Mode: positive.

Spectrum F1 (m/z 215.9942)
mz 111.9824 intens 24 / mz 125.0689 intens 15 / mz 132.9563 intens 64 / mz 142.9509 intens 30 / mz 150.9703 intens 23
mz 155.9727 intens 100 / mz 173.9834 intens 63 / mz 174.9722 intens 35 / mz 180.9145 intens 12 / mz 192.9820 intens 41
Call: Reads as inorganic or metal-containing ion. (p = 0.80). Retention time: 1.1 min.

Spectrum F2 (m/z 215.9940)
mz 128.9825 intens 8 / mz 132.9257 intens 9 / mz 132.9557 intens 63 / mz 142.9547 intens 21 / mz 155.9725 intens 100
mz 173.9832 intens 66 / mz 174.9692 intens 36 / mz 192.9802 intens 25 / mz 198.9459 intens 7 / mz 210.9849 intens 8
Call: Reads as inorganic or metal-containing ion. (p = 0.80). Retention time: 1.0 min.

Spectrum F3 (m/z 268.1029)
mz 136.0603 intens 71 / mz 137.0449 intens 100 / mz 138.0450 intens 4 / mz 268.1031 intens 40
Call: [M+H]+ of C10H13N5O4, probably Adenosine, Nc1ncnc2c1ncn2C1OC(CO)C(O)C1O. Class: Purine nucleosides. (p = 0.80). Retention time: 1.0 min.
Peak formulas, by exact mass: 268.1031 C10H14N5O4+ precursor; 137.0449 C5H5N4O+; 136.0603 C5H6N5+ protonated adenine
Candidates for C10H13N5O4 [M+H]+, with the chance of each: Adenosine, Nc1ncnc2c1ncn2C1OC(CO)C(O)C1O (0.80); none of these (0.20)

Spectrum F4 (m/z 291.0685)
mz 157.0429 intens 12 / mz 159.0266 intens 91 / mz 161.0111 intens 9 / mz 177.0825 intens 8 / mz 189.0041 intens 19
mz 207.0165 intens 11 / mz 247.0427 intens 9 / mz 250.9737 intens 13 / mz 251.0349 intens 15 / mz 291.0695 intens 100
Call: [M+Na]+ of C10H12N4O5, probably Inosine, O=c1nc[nH]c2c1ncn2C1OC(CO)C(O)C1O. Class: Purine nucleosides. This ion alone may not settle the call. (p = 0.85). Retention time: 1.0 min.
Peak formulas, by exact mass: 291.0695 C10H12N4NaO5+ precursor; 251.0349 C7H8N4NaO5+ (C3H4 lost); 159.0266 C5H4N4NaO+

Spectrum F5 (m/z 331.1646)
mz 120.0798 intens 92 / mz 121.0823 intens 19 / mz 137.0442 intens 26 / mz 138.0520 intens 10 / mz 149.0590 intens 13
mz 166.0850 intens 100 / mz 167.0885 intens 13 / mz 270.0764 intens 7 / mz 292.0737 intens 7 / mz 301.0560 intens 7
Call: [2M+H]+ of C9H11NO2, probably Phenylalanine, NC(Cc1ccccc1)C(=O)O. This ion alone may not settle the call. (p = 0.80). Retention time: 1.0 min.
Peak formulas, by exact mass: 166.0850 C9H12NO2+; 149.0590 C9H9O2+; 120.0798 C8H10N+ phenylalanine immonium

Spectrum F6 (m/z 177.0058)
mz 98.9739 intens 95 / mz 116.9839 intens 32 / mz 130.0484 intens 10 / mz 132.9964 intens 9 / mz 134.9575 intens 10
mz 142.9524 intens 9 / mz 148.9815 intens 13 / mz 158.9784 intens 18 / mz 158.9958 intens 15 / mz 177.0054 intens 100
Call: Reads as inorganic or metal-containing ion. A better scan would help confirm this. (p = 0.78). Retention time: 1.1 min.

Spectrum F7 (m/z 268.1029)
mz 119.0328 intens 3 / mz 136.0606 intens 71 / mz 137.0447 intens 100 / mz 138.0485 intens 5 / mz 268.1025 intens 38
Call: [M+H]+ of C10H13N5O4, probably Adenosine, Nc1ncnc2c1ncn2C1OC(CO)C(O)C1O. Class: Purine nucleosides. (p = 0.80). Retention time: 1.0 min.
Peak formulas, by exact mass: 268.1025 C10H14N5O4+ precursor; 137.0447 C5H5N4O+; 136.0606 C5H6N5+ protonated adenine
Candidates for C10H13N5O4 [M+H]+, with the chance of each: Adenosine, Nc1ncnc2c1ncn2C1OC(CO)C(O)C1O (0.80); none of these (0.20)

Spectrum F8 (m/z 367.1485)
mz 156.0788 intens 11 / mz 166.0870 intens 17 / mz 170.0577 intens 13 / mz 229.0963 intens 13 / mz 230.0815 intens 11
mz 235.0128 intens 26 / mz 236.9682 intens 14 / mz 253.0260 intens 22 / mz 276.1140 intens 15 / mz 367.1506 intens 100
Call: No confident formula. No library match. Retention time: 1.1 min.

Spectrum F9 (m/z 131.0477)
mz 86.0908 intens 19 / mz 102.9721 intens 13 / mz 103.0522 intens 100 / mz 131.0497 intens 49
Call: Tentative composition C9H7O+. A better scan would help confirm this. (p = 0.83). Retention time: 1.0 min.
Peak formulas, by exact mass: 131.0497 C9H7O+ precursor; 103.0522 C8H7+ (CO lost)
Candidates for C9H8O2 [M+H-H2O]+, with the chance of each: Cinnamic acid, O=C(O)C=Cc1ccccc1 (0.30); none of these (0.70)

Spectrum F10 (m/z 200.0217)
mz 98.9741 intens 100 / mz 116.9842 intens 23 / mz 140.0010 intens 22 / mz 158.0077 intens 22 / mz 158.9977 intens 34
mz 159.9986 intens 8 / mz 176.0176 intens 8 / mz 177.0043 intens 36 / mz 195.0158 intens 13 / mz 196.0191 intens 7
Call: Probably not a sample metabolite as such: calcium adduct ion, CaC6H10NO4+. (p = 0.97). Retention time: 1.1 min.

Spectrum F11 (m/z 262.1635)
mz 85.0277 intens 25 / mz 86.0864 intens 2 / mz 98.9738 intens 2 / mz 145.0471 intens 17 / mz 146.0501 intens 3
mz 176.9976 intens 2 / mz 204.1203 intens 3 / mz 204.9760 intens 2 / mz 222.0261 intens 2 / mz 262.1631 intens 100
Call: Ion C12H24NO5+, likely [M+H]+ of C12H23NO5; structure open. A better scan would help confirm this. (p = 0.86). Retention time: 1.1 min.
Peak formulas, by exact mass: 262.1631 C12H24NO5+ precursor; 204.1203 C9H18NO4+ (C3H6O lost); 145.0471 C6H9O4+; 85.0277 C4H5O2+

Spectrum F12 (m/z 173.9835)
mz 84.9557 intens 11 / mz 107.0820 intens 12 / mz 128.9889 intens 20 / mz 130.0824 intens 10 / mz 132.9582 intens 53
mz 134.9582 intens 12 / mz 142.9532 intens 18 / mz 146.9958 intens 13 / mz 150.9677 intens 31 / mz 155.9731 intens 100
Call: Reads as inorganic or metal-containing ion. (p = 0.80). Retention time: 1.0 min.

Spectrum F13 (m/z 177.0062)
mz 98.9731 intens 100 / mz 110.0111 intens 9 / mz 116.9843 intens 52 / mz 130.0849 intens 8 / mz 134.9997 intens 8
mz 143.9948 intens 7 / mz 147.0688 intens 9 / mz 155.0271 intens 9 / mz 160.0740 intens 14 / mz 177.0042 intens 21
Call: Reads as inorganic or metal-containing ion. (p = 0.80). Retention time: 1.1 min.

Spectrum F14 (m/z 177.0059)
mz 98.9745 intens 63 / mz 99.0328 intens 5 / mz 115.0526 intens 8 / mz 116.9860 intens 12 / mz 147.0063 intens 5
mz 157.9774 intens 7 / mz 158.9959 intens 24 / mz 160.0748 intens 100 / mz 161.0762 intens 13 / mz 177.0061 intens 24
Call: Reads as inorganic or metal-containing ion. A better scan would help confirm this. (p = 0.78). Retention time: 1.0 min.

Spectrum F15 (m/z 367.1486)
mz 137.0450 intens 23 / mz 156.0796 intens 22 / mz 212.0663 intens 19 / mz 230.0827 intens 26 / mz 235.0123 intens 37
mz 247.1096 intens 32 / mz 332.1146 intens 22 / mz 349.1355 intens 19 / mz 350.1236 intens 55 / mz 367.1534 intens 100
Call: Losses from the precursor: H2O to 349.1355. Low-mass fragments fit 156.0796 C11H10N+. No confident formula. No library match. Retention time: 1.1 min.

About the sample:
Organism or sample type: Mus musculus
MS platform: maXis
Title: CalTech murine model autism study
